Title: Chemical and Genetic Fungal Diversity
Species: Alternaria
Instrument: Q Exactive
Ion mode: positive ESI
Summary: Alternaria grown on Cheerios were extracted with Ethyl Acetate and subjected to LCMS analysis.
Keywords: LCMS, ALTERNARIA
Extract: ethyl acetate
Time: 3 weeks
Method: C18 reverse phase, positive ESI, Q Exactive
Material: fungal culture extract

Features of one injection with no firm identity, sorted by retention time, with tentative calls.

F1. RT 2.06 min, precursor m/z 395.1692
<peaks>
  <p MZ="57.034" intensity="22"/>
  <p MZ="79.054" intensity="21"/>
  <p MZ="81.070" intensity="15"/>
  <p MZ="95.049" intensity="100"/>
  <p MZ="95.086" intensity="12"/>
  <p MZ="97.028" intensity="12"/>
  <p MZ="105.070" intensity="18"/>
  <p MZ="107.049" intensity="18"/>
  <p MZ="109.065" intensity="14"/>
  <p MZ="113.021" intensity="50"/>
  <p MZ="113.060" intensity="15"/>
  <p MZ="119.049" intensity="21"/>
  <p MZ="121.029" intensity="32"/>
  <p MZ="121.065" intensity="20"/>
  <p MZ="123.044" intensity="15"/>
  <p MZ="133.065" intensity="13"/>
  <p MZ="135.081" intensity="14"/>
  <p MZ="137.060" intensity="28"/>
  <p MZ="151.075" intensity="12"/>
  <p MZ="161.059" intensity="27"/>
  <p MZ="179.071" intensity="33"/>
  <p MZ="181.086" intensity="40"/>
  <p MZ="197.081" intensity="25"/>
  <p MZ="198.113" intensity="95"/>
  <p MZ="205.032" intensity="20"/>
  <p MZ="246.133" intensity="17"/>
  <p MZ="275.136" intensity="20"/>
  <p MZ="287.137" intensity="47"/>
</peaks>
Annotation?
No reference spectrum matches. No formula scored well. Small ions: 135.081 C9H11O+, 123.044 C7H7O2+, 121.065 C8H9O+, 113.060 C6H9O2+, 109.065 C7H9O+, 107.049 C7H7O+, 105.070 C8H9+, 97.028 C5H5O2+, 95.086 C7H11+, 95.049 C6H7O+, 81.070 C6H9+, 79.054 C6H7+, 57.034 C3H5O+.

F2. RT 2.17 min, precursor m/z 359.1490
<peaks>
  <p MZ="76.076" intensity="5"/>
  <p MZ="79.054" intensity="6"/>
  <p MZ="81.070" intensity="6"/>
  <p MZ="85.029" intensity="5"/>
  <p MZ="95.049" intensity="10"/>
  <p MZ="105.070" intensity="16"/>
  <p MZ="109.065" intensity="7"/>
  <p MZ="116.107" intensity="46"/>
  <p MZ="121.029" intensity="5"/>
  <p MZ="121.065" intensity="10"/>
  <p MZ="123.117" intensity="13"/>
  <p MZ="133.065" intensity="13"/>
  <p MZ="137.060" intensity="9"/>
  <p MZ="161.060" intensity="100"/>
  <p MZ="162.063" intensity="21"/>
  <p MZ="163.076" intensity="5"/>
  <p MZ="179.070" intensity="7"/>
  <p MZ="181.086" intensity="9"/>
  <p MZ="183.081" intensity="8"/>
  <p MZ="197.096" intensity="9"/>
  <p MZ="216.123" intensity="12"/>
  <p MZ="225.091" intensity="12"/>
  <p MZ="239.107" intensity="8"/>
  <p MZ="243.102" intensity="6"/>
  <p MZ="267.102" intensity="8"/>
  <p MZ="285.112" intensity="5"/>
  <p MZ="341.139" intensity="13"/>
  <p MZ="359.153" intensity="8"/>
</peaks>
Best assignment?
Best ion formula, uncertain: C20H23O6+.
Fragment ions: 359.153 C20H23O6+ (precursor); 341.139 C20H21O5+; 285.112 C17H17O4+; 267.102 C17H15O3+; 243.102 C15H15O3+; 239.107 C16H15O2+; 225.091 C15H13O2+; 197.096 C14H13O+; 183.081 C13H11O+; 181.086 C10H13O3+; 179.070 C10H11O3+; 163.076 C10H11O2+; 161.060 C10H9O2+; 137.060 C8H9O2+; 133.065 C9H9O+; 123.117 C9H15+; 121.065 C8H9O+; 121.029 C7H5O2+; 109.065 C7H9O+; 105.070 C8H9+; 95.049 C6H7O+; 85.029 C4H5O2+; 81.070 C6H9+; 79.054 C6H7+

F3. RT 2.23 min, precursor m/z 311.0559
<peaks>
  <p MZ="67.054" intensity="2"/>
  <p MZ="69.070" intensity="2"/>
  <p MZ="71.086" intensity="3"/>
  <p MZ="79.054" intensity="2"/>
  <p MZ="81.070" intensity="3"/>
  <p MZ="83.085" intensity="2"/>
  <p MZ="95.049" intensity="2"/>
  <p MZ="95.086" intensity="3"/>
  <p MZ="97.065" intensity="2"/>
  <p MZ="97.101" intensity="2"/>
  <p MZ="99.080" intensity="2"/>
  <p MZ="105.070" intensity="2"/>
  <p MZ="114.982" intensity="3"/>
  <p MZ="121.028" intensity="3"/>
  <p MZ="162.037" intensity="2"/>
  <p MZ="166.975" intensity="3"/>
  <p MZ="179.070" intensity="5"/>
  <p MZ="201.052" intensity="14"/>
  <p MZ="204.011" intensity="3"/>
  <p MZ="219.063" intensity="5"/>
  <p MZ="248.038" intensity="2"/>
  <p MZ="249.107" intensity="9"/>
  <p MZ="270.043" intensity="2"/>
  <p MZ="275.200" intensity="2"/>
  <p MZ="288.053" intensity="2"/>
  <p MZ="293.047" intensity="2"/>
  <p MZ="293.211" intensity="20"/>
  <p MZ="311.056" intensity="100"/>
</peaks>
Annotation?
C12H16NaO6S+; most likely C12H16O6S as [M+Na]+. No structure assigned. This ion alone may not settle the call.
Fragment ions: 311.056 C12H16NaO6S+ (precursor); 219.063 C10H12NaO4+; 201.052 C10H10NaO3+; 179.070 C10H11O3+; 121.028 C7H5O2+; 114.982 C2H4NaO2S+; 105.070 C8H9+; 99.080 C6H11O+; 97.101 C7H13+; 97.065 C6H9O+; 95.086 C7H11+; 95.049 C6H7O+; 83.085 C6H11+; 81.070 C6H9+; 79.054 C6H7+; 71.086 C5H11+; 69.070 C5H9+; 67.054 C5H7+

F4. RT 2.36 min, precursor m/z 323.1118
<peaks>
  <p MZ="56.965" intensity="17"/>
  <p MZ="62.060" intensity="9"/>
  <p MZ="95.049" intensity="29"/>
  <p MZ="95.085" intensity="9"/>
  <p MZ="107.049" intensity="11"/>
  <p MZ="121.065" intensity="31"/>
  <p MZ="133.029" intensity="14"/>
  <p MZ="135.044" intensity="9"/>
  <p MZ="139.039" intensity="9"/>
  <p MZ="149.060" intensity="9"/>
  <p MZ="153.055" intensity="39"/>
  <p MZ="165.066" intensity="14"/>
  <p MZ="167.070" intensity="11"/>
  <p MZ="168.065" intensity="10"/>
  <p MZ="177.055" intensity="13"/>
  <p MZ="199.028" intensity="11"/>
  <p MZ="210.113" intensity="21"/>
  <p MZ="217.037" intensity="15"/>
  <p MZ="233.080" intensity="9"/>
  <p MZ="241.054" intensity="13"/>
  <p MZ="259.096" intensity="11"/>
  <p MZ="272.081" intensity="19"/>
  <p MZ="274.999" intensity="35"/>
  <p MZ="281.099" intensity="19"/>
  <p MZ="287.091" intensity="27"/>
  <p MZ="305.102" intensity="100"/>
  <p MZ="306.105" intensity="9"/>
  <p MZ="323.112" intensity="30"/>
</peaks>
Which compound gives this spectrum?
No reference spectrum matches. No formula scored well. Precursor loses H2O to 305.102, 2 H2O to 287.091, CH2O2 + H2O to 259.096, C6H10O4 to 177.055. Small ions: 168.065 C8H10NO3+, 153.055 C8H9O3+, 139.039 C7H7O3+, 121.065 C8H9O+, 107.049 C7H7O+, 95.085 C7H11+, 95.049 C6H7O+, 62.060 C2H8NO+.

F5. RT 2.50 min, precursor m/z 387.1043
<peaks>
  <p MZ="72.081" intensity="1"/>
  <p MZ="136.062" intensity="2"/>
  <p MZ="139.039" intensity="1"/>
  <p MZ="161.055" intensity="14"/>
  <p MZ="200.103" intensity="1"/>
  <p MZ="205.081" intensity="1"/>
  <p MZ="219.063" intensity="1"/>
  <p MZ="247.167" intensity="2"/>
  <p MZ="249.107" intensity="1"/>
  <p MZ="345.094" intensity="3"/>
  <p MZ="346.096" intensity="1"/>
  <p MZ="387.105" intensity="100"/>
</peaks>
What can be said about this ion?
Best ion formula, uncertain: C18H20NaO8+. This ion alone may not settle the call.

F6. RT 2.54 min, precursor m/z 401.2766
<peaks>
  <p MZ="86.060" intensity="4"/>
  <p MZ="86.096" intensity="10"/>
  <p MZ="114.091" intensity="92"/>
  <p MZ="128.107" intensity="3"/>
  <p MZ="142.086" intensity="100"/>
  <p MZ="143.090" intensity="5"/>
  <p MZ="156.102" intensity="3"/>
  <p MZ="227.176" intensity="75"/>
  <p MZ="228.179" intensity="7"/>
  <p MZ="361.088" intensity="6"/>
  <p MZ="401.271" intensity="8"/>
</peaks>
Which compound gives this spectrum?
Best ion formula, uncertain: C19H37N4O5+. This ion alone may not settle the call.
Fragment ions: 227.176 C12H23N2O2+; 142.086 C7H12NO2+; 114.091 C6H12NO+; 86.096 C5H12N+

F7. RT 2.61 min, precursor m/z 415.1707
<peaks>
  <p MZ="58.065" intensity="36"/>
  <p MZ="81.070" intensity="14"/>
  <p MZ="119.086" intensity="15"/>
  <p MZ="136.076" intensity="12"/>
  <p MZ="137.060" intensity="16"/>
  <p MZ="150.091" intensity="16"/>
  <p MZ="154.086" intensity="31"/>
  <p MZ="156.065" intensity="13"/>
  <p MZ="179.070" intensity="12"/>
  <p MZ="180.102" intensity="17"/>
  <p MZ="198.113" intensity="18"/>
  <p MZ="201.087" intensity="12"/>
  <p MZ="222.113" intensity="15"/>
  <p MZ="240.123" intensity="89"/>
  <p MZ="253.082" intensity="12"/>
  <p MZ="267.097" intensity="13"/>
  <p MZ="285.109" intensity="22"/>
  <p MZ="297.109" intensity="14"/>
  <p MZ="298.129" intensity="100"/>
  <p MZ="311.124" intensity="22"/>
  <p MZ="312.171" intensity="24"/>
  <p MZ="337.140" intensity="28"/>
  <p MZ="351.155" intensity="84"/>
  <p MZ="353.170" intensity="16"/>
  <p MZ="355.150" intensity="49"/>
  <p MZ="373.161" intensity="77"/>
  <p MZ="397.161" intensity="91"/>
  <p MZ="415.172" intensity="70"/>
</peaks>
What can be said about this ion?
Best ion formula, uncertain: C18H27N2O9+.
Fragment ions: 415.172 C18H27N2O9+ (precursor); 397.161 C18H25N2O8+; 373.161 C16H25N2O8+; 355.150 C16H23N2O7+; 353.170 C17H25N2O6+; 351.155 C17H23N2O6+; 337.140 C16H21N2O6+; 311.124 C14H19N2O6+; 298.129 C14H20NO6+; 297.109 C13H17N2O6+; 285.109 C12H17N2O6+; 267.097 C12H15N2O5+; 253.082 C11H13N2O5+; 240.123 C12H18NO4+; 222.113 C12H16NO3+; 201.087 C8H13N2O4+; 198.113 C10H16NO3+; 180.102 C10H14NO2+; 179.070 C10H11O3+; 156.065 C7H10NO3+; 154.086 C8H12NO2+; 150.091 C9H12NO+; 137.060 C8H9O2+; 136.076 C8H10NO+; 119.086 C9H11+; 81.070 C6H9+; 58.065 C3H8N+

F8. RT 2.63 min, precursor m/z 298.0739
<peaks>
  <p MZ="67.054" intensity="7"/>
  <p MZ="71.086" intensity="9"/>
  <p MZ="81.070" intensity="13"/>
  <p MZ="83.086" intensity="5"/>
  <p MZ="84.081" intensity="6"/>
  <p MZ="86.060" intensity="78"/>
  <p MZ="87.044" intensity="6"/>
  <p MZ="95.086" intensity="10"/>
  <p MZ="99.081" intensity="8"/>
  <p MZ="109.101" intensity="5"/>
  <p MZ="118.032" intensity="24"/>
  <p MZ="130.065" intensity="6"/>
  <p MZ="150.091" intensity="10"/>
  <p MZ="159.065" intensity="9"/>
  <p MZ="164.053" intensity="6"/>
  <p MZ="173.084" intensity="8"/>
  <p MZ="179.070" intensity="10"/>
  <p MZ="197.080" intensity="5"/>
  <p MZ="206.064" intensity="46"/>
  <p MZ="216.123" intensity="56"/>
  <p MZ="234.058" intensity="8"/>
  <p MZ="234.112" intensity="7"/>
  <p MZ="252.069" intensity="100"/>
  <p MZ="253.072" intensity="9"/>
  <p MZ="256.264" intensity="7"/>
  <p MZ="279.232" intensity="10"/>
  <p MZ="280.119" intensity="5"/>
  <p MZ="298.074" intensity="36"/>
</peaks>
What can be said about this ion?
Best ion formula, uncertain: C13H16NO5S+.
Fragment ions: 298.074 C13H16NO5S+ (precursor); 252.069 C12H14NO3S+; 234.112 C13H16NO3+; 234.058 C12H12NO2S+; 206.064 C11H12NOS+; 197.080 C10H13O4+; 179.070 C10H11O3+; 164.053 C9H10NS+; 159.065 C7H11O4+; 150.091 C9H12NO+; 130.065 C9H8N+; 118.032 C4H8NOS+; 109.101 C8H13+; 99.081 C6H11O+; 95.086 C7H11+; 87.044 C4H7O2+; 86.060 C4H8NO+; 84.081 C5H10N+; 83.086 C6H11+; 81.070 C6H9+; 71.086 C5H11+; 67.054 C5H7+

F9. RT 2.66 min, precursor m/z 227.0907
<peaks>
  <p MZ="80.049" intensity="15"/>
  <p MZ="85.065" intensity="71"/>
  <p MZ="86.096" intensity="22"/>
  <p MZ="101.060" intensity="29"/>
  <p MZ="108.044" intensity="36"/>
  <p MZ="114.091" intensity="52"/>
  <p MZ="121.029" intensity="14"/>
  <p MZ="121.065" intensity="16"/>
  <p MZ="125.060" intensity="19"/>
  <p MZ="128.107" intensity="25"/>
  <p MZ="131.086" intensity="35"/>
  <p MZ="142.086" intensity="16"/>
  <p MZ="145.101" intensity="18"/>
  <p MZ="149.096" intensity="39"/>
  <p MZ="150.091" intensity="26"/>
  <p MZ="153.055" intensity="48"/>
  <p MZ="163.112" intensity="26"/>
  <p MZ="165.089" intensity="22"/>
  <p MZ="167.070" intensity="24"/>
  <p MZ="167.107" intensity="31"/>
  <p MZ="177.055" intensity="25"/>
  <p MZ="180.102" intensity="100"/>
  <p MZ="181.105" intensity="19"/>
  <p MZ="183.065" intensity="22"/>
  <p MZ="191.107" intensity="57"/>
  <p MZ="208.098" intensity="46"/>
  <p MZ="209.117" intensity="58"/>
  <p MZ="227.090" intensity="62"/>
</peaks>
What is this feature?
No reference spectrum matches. No formula scored well. Precursor loses C2H4O2 to 167.070. Small ions: 153.055 C8H9O3+, 150.091 C9H12NO+, 149.096 C10H13O+, 125.060 C7H9O2+, 121.065 C8H9O+, 108.044 C6H6NO+, 101.060 C5H9O2+, 85.065 C5H9O+.

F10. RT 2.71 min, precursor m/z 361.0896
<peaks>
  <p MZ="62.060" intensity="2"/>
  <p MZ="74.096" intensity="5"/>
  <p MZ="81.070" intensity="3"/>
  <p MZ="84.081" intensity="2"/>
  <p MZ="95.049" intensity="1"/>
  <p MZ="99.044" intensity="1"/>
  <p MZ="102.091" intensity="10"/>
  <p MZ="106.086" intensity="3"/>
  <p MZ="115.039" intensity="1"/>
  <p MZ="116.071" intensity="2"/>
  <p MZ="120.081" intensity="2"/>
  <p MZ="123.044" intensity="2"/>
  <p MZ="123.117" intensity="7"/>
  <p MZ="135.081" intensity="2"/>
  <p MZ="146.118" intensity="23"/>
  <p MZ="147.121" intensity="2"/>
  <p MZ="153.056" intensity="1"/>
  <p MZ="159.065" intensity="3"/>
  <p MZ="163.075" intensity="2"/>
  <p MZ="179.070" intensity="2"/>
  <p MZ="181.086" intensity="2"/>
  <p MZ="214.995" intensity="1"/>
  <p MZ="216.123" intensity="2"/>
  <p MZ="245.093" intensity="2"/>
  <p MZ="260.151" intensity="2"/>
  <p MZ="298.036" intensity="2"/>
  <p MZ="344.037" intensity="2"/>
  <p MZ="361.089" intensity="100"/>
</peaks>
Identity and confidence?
Best ion formula, uncertain: C16H18NaO8+. This ion alone may not settle the call.

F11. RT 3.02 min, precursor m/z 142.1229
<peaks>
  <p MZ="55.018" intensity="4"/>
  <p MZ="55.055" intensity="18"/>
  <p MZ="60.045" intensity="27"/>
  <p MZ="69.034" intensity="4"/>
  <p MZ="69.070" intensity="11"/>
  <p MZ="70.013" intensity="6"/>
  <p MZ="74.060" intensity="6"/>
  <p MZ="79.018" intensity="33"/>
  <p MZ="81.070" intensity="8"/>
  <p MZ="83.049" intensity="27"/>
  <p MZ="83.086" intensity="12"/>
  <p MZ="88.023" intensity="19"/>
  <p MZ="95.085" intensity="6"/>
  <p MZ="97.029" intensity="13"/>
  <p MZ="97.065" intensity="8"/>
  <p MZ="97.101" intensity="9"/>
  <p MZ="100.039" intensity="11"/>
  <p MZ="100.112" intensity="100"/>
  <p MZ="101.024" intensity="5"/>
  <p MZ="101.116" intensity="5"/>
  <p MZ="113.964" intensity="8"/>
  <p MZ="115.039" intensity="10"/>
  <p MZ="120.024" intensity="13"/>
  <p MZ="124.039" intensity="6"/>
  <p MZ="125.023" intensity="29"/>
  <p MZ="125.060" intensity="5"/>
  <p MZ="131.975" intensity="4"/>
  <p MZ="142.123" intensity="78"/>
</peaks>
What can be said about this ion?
C8H16NO+; most likely C8H15NO as [M+H]+. No structure assigned.
Fragment ions: 142.123 C8H16NO+ (precursor); 100.112 C6H14N+; 97.101 C7H13+; 97.065 C6H9O+; 95.085 C7H11+; 83.086 C6H11+; 83.049 C5H7O+; 81.070 C6H9+; 74.060 C3H8NO+; 69.070 C5H9+; 69.034 C4H5O+; 60.045 C2H6NO+; 55.055 C4H7+; 55.018 C3H3O+

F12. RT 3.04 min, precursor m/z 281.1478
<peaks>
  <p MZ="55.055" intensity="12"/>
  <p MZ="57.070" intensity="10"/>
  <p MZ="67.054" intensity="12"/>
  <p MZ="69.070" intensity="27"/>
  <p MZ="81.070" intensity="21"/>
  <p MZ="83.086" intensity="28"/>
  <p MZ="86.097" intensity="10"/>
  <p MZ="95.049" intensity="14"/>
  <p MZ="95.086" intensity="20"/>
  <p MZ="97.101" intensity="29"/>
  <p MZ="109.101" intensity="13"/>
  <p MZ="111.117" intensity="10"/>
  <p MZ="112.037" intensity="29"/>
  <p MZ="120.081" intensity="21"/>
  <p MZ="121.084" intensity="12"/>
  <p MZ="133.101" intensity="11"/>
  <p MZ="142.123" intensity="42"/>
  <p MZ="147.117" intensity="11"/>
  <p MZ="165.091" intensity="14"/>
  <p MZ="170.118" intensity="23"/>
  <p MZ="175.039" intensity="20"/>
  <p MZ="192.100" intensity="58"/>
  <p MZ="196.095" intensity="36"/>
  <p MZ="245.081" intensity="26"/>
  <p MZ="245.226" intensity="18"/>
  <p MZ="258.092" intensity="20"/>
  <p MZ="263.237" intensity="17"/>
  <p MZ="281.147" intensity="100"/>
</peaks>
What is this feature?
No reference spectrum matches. No formula scored well. Small ions: 170.118 C9H16NO2+, 147.117 C11H15+, 142.123 C8H16NO+, 133.101 C10H13+, 120.081 C8H10N+, 111.117 C8H15+, 109.101 C8H13+, 97.101 C7H13+, 95.086 C7H11+, 95.049 C6H7O+, 86.097 C5H12N+, 83.086 C6H11+, 81.070 C6H9+, 69.070 C5H9+, 67.054 C5H7+, 57.070 C4H9+, 55.055 C4H7+. Commonly read as 120.081 (phenylalanine immonium), 86.097 (leucine or isoleucine immonium), though other structures fit.

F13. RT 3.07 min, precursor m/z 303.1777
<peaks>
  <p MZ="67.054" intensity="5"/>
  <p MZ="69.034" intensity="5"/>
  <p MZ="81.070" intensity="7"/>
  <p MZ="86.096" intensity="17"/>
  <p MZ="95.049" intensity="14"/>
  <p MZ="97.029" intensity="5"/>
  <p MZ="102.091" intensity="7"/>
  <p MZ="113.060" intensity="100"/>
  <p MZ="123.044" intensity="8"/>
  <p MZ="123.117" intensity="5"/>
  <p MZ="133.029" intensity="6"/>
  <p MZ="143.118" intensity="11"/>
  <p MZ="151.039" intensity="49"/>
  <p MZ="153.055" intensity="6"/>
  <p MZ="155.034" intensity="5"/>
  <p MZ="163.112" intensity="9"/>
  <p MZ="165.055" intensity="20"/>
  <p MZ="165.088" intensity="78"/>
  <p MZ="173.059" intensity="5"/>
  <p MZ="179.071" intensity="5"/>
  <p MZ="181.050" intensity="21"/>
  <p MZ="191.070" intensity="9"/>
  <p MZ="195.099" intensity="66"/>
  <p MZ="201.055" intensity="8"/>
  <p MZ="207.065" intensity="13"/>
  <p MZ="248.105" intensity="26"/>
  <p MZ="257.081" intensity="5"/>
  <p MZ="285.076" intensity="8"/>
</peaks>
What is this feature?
Best ion formula, uncertain: C11H23N6O4+.
Fragment ions: 165.088 C6H9N6+; 155.034 C7H7O4+; 143.118 C7H15N2O+; 123.044 C7H7O2+; 113.060 C6H9O2+; 102.091 C5H12NO+; 97.029 C5H5O2+; 95.049 C6H7O+; 86.096 C5H12N+; 81.070 C6H9+; 69.034 C4H5O+; 67.054 C5H7+

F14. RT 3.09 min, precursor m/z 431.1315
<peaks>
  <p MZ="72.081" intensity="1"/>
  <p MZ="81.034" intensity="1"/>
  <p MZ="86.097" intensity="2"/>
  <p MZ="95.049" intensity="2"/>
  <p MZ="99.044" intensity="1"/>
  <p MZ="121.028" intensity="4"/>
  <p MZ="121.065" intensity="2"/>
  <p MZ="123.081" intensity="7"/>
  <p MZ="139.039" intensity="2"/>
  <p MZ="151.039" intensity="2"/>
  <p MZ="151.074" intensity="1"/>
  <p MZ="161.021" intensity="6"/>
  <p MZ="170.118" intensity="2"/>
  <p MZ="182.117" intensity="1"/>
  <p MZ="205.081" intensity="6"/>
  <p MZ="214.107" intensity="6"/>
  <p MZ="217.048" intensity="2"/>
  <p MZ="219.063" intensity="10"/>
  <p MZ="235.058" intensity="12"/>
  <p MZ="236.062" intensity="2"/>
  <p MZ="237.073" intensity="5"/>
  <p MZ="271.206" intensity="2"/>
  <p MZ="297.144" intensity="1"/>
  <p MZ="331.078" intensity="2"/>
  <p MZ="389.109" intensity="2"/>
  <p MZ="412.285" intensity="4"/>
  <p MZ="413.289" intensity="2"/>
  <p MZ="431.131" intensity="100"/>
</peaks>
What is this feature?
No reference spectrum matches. No formula scored well. Small ions: 170.118 C9H16NO2+, 139.039 C7H7O3+, 123.081 C8H11O+, 121.065 C8H9O+, 99.044 C5H7O2+, 95.049 C6H7O+, 86.097 C5H12N+, 81.034 C5H5O+, 72.081 C4H10N+. Commonly read as 86.097 (leucine or isoleucine immonium), though other structures fit.

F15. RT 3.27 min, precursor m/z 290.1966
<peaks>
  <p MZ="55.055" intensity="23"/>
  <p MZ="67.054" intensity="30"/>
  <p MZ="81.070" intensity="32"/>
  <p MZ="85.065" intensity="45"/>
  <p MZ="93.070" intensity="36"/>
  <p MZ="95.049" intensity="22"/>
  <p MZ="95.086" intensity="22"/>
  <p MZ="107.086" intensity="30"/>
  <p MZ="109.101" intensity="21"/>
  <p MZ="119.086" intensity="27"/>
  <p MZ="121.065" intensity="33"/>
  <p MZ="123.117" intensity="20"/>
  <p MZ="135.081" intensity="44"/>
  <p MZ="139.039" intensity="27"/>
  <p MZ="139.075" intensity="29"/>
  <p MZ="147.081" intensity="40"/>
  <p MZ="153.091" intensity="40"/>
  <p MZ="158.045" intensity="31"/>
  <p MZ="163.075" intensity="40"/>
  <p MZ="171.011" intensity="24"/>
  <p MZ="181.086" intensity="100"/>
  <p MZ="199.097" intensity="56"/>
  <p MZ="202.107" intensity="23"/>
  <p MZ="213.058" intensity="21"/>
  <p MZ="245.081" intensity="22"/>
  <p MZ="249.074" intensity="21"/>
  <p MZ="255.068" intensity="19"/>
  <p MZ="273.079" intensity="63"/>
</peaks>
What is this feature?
Best ion formula, uncertain: C14H28NO5+.
Fragment ions: 202.107 C9H16NO4+; 158.045 C6H8NO4+; 153.091 C9H13O2+; 147.081 C10H11O+; 139.075 C8H11O2+; 139.039 C7H7O3+; 135.081 C9H11O+; 123.117 C9H15+; 121.065 C8H9O+; 119.086 C9H11+; 109.101 C8H13+; 107.086 C8H11+; 95.086 C7H11+; 95.049 C6H7O+; 93.070 C7H9+; 85.065 C5H9O+; 81.070 C6H9+; 67.054 C5H7+; 55.055 C4H7+
